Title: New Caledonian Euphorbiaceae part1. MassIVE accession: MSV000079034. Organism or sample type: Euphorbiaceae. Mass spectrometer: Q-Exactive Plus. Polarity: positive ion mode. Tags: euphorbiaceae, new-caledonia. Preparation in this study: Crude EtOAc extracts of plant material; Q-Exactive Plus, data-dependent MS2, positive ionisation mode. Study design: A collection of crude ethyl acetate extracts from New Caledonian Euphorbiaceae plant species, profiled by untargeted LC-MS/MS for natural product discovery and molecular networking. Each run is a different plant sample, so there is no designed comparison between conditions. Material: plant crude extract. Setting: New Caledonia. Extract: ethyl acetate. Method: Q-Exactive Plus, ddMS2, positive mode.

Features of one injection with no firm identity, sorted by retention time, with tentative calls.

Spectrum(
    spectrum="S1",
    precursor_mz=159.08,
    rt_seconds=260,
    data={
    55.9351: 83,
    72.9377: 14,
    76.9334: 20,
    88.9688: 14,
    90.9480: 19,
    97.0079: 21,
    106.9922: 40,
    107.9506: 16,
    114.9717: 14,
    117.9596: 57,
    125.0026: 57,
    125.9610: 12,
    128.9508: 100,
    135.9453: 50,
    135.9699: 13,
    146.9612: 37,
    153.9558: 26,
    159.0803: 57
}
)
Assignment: Unknown.

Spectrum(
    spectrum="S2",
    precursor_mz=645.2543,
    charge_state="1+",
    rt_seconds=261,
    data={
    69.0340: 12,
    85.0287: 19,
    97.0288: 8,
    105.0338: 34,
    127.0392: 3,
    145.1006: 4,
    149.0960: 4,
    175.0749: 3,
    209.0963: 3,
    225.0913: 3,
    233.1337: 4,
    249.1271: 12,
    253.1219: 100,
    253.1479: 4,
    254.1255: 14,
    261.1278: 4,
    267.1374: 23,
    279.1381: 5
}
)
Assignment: Low-mass fragments fit 97.0288 C5H5O2+, 85.0287 C4H5O2+, 69.0340 C4H5O+.

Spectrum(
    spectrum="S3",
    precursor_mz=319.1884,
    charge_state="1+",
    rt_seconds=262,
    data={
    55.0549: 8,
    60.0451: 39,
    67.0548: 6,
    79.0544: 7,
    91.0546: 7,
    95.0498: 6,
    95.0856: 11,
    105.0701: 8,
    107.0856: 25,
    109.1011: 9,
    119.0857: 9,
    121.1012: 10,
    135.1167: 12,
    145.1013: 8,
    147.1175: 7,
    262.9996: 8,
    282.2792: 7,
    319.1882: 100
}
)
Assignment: Low-mass fragments fit 147.1175 C11H15+, 119.0857 C9H11+, 109.1011 C8H13+, 107.0856 C8H11+, 105.0701 C8H9+, 95.0856 C7H11+, 91.0546 C7H7+, 79.0544 C6H7+.
